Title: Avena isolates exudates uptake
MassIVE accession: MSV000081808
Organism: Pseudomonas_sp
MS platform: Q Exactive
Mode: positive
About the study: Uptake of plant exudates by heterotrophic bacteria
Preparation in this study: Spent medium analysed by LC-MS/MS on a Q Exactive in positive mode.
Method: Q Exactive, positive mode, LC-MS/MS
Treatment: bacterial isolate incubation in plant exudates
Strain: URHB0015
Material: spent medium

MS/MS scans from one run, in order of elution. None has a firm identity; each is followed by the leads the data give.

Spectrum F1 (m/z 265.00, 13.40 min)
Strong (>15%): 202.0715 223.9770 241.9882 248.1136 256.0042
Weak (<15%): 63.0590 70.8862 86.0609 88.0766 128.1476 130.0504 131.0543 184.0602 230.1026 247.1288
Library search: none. No confident formula.

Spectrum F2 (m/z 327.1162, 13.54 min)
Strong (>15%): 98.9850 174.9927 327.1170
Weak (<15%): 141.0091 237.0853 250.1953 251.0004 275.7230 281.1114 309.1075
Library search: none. No confident formula.

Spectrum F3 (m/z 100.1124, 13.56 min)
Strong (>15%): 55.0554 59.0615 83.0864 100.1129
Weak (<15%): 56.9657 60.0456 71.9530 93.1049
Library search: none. No confident formula. Small ions: 83.0864 C6H11+.

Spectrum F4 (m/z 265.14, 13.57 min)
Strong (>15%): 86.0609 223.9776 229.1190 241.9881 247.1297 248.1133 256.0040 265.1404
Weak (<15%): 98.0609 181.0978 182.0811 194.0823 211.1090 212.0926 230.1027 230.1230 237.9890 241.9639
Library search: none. No confident formula. Small ions: 86.0609 C4H8NO+.

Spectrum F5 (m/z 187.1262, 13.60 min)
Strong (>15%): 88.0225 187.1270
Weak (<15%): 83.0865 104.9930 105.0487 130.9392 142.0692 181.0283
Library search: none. No confident formula.

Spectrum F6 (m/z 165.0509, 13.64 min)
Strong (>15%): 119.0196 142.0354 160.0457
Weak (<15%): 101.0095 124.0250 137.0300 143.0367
Probably not a sample metabolite as such: magnesium adduct ion, MgC6H9N2O2+.

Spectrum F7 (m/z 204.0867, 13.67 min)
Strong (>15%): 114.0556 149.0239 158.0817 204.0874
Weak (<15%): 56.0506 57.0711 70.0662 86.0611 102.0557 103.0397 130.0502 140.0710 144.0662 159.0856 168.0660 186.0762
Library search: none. No confident formula. Small ions: 158.0817 C7H12NO3+, 130.0502 C5H8NO3+, 114.0556 C5H8NO2+, 103.0397 C4H7O3+, 102.0557 C4H8NO2+.

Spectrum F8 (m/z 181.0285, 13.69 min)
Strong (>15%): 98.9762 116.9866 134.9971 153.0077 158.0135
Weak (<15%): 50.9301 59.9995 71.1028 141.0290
Probably not a sample metabolite as such: calcium adduct ion, CaC6H9N2O2+.

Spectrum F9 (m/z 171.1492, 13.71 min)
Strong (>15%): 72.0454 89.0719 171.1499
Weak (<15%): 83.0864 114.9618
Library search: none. No confident formula. Small ions: 89.0719 C3H9N2O+, 83.0864 C6H11+.

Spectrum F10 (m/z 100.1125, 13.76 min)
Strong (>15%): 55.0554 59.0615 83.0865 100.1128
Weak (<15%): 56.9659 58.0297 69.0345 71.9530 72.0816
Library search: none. No confident formula. Small ions: 83.0865 C6H11+.

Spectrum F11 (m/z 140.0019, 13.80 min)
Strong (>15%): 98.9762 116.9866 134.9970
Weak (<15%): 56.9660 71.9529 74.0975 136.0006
Likely inorganic or metal-containing ion.

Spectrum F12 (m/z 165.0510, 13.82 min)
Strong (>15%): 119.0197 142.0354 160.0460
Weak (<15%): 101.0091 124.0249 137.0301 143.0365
Probably not a sample metabolite as such: magnesium adduct ion, MgC6H9N2O2+.

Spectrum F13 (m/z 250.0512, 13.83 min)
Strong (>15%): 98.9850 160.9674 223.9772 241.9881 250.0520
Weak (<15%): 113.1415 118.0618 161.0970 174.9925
Likely inorganic or metal-containing ion.

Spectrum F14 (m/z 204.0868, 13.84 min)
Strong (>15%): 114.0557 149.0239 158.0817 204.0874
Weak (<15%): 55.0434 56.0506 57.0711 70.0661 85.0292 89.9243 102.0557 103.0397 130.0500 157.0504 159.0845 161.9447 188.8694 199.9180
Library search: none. No confident formula. Small ions: 158.0817 C7H12NO3+, 114.0557 C5H8NO2+, 103.0397 C4H7O3+, 102.0557 C4H8NO2+.

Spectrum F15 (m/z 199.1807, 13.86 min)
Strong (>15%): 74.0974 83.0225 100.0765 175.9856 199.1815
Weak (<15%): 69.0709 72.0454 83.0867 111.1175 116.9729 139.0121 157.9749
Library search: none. No confident formula. Small ions: 111.1175 C8H15+, 100.0765 C5H10NO+.

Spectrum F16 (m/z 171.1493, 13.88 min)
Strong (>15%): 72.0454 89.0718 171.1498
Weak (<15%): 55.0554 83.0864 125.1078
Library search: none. No confident formula. Small ions: 125.1078 C7H13N2+, 89.0718 C3H9N2O+, 83.0864 C6H11+.

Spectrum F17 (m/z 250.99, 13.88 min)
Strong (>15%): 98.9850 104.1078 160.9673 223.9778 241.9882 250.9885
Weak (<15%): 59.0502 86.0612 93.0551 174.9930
Likely inorganic or metal-containing ion.

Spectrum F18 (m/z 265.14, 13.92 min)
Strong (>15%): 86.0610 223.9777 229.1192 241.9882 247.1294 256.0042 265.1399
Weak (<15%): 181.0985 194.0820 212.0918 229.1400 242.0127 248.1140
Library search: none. No confident formula. Small ions: 86.0610 C4H8NO+.

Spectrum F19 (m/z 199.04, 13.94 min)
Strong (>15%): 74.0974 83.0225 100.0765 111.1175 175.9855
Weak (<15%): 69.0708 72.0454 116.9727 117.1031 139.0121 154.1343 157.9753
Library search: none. No confident formula.

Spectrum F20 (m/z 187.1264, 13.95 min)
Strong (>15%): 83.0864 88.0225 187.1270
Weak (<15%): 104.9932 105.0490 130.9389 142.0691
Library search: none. No confident formula. Small ions: 83.0864 C6H11+.

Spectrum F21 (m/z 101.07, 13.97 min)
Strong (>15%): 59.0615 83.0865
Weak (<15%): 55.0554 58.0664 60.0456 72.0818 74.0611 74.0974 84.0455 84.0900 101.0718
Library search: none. No confident formula.

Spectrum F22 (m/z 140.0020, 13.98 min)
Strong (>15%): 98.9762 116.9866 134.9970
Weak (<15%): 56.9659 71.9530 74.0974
Likely inorganic or metal-containing ion.

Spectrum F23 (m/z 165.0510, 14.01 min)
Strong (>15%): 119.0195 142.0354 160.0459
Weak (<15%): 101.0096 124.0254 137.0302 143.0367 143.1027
Probably not a sample metabolite as such: magnesium adduct ion, MgC6H9N2O2+.

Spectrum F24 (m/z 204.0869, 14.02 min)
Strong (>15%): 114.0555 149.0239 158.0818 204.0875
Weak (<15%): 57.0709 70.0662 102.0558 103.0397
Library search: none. No confident formula. Small ions: 158.0818 C7H12NO3+, 114.0555 C5H8NO2+, 103.0397 C4H7O3+.

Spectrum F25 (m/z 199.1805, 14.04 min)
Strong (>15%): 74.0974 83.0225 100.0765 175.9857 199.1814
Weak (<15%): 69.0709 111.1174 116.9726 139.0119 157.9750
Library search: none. No confident formula. Small ions: 111.1174 C8H15+, 100.0765 C5H10NO+, 74.0974 C4H12N+.
